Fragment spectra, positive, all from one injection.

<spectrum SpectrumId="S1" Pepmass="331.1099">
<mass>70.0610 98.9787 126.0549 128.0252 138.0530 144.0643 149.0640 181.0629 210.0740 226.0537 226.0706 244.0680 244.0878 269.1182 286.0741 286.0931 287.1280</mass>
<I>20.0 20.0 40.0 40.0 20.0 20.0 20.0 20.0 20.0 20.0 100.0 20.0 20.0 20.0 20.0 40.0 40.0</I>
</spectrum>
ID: Tentative composition C11H20N2NaO8+. Another ion of the same compound would help confirm this. Eluted at 418 s.
Peak assignments: 126.0549: C6H8NO2+ | 138.0530: C5H9NNaO2+ | 226.0537: C6H12NO8+ | 226.0706: C10H12NO5+

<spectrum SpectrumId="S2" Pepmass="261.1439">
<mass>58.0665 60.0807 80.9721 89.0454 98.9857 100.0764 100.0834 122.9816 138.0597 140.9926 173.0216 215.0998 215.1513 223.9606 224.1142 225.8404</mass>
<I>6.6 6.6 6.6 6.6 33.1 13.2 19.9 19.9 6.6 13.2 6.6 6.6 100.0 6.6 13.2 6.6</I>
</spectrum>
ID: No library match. Formula: undetermined. Low-mass fragments fit 60.0807 C3H10N+, 58.0665 C3H8N+. Eluted at 419 s.

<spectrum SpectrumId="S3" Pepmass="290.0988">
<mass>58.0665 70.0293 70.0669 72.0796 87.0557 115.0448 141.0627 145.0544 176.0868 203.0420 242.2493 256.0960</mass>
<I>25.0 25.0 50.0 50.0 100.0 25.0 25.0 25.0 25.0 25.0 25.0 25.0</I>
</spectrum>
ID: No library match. Formula: undetermined. Low-mass fragments fit 87.0557 C3H7N2O+, 72.0796 C4H10N+, 70.0293 C3H4NO+, 58.0665 C3H8N+. Eluted at 419 s.

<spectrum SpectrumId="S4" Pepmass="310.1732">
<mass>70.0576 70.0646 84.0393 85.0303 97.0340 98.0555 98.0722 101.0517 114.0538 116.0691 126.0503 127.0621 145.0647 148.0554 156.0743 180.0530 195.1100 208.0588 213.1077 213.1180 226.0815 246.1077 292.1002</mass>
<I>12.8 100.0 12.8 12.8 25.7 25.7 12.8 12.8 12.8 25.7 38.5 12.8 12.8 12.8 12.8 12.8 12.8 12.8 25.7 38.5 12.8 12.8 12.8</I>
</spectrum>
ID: Tentative composition C15H24N3O4+. The call may need more than this one scan. Eluted at 421 s.
Structure candidates for C15H23N3O4 [M+H]+, most likely first: Pro-Pro-Pro, O=C(O)C1CCCN1C(=O)C1CCCN1C(=O)C1CCCN1 0.39 | other 0.61
Peak assignments: 70.0646: C4H8N+ | 114.0538: C5H8NO2+ | 116.0691: C5H10NO2+ | 145.0647: C10H9O+ | 208.0588: C10H10NO4+ | 226.0815: C9H12N3O4+ (loss of C6H12)

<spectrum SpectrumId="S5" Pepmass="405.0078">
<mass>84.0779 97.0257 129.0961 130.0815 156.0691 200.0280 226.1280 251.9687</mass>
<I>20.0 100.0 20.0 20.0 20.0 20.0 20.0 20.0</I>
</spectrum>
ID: Tentative composition C9H15N2O12P2+. Some main peaks are unassigned, so the spectrum may be mixed. Eluted at 421 s.

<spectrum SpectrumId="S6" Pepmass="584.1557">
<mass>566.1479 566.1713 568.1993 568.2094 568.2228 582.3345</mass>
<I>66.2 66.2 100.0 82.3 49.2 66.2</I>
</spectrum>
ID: Tentative composition C20H35KNO16+. Another ion of the same compound would help confirm this. Eluted at 421 s.

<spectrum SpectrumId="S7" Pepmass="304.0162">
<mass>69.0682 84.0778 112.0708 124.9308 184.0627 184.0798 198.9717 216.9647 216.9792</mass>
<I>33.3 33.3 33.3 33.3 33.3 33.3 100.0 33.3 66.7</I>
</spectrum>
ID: Likely inorganic or metal-containing ion. A better scan would help confirm this. The spectrum may be mixed. Eluted at 421 s.

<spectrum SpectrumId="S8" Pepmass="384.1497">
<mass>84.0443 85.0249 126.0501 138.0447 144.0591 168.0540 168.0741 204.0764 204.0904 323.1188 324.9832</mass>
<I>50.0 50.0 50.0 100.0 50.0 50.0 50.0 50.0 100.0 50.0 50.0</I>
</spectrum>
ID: Composition C14H26NO11+; not identified further. A better scan would help confirm this. Some main peaks are unassigned, so the spectrum may be mixed. The spectrum may be mixed. Eluted at 421 s.

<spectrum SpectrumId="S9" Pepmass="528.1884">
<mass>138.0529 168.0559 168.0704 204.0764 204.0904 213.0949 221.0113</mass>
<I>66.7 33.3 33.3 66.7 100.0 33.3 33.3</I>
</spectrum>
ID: Tentative composition C20H34NO15+. Class: Organooxygen compounds. The spectrum may be mixed. Eluted at 422 s.
Structure candidates for C20H35NO16 [M+H-H2O]+, most likely first: alpha-Man-(1->3)-Man-(1->4)-GlcNAc, CC(=O)NC1C(O)OC(CO)C(OC2OC(CO)C(O)C(OC3OC(CO)C(O)C(O)C3O)C2O)C1O 0.11 | alpha-Manp-(1->6)-Manp-(1->4)-GlcpNAc, CC(=O)NC1C(O)OC(CO)C(OC2OC(COC3OC(CO)C(O)C(O)C3O)C(O)C(O)C2O)C1O 0.03 | other 0.86
Peak assignments: 213.0949: C7H17O7+

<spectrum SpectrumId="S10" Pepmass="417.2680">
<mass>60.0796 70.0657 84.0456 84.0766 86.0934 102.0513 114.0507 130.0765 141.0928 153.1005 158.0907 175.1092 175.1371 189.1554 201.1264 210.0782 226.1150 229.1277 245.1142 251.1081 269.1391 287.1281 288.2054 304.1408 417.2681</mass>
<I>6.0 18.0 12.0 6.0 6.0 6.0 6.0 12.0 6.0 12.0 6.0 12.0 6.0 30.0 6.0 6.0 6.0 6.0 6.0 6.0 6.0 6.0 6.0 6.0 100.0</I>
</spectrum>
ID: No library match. Formula: undetermined. Low-mass fragments fit 84.0456 C4H6NO+, 70.0657 C4H8N+, 60.0796 C3H10N+. Eluted at 422 s.

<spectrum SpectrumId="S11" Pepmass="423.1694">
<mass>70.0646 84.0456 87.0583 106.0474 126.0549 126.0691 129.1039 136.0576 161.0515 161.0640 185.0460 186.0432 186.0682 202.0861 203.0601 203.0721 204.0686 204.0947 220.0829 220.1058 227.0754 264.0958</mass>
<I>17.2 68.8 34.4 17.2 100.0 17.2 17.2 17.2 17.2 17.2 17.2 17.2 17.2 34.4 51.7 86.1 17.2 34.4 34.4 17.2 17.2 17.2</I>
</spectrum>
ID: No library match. Formula: undetermined. Low-mass fragments fit 84.0456 C4H6NO+, 70.0646 C4H8N+. Eluted at 422 s.

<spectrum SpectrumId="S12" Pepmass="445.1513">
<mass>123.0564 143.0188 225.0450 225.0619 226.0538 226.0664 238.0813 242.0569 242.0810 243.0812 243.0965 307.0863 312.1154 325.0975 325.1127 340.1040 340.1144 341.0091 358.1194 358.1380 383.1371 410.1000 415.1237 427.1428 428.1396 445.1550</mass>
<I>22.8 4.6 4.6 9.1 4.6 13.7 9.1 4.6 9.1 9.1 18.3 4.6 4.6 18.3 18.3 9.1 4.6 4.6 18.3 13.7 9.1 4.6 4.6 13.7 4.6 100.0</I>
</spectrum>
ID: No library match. Formula: undetermined. Neutral losses: H2O to 427.1428. Eluted at 422 s.

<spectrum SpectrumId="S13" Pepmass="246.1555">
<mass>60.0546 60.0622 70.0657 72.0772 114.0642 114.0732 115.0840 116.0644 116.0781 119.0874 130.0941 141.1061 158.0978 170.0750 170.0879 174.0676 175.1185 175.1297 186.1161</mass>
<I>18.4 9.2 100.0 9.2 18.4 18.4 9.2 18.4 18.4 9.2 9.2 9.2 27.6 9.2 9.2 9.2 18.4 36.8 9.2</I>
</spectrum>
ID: Ion C9H20N5O3+, likely [M+H]+ of C9H19N5O3; structure open. Class: Carboxylic acids and derivatives. A better scan would help confirm this. Eluted at 423 s.
Structure candidates for C9H19N5O3 [M+H]+, most likely first: Arginylalanine, CC(NC(=O)C(N)CCCNC(=N)N)C(=O)O 0.38 | alanylarginine, CC(N)C(=O)NC(CCCN=C(N)N)C(=O)O 0.04 | other 0.58
Peak assignments: 70.0657: C4H8N+ | 175.1185: C6H15N4O2+ (loss of C3H5NO)

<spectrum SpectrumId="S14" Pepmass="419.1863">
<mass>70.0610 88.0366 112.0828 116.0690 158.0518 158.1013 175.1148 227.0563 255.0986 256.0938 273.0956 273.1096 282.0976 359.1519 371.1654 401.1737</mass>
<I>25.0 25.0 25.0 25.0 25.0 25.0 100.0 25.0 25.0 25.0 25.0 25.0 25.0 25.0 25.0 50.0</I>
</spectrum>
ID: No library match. Formula: undetermined. Neutral losses: H2O to 401.1737. Low-mass fragments fit 116.0690 C5H10NO2+. Eluted at 423 s.

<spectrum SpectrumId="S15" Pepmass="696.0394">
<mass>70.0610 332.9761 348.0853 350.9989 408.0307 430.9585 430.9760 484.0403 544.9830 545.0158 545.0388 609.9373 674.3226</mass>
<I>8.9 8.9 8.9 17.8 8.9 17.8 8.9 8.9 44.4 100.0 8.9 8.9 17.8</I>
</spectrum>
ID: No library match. Formula: undetermined. The spectrum may be mixed. Eluted at 424 s.

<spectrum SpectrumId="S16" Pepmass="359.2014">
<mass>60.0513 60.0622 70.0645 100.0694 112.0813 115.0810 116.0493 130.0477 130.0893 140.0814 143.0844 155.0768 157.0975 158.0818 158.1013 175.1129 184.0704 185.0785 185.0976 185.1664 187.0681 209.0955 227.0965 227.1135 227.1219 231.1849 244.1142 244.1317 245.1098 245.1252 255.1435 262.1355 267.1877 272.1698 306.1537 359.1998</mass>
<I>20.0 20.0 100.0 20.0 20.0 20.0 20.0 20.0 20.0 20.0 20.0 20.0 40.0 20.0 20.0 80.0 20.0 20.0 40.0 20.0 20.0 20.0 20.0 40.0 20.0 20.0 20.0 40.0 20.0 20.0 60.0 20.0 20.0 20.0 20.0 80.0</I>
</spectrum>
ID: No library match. Formula: undetermined. Low-mass fragments fit 116.0493 C8H6N+, 70.0645 C4H8N+. Eluted at 425 s.

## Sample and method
Organism or sample type: Homo sapiens
Acquired on: ABI Sciex 6600 TripleTOF
Study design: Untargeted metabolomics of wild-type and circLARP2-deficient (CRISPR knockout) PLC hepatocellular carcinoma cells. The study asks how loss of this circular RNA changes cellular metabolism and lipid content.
Material: Cultured cells
Strain: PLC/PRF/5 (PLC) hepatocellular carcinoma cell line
Genotype: circLARP2 knockout
Sample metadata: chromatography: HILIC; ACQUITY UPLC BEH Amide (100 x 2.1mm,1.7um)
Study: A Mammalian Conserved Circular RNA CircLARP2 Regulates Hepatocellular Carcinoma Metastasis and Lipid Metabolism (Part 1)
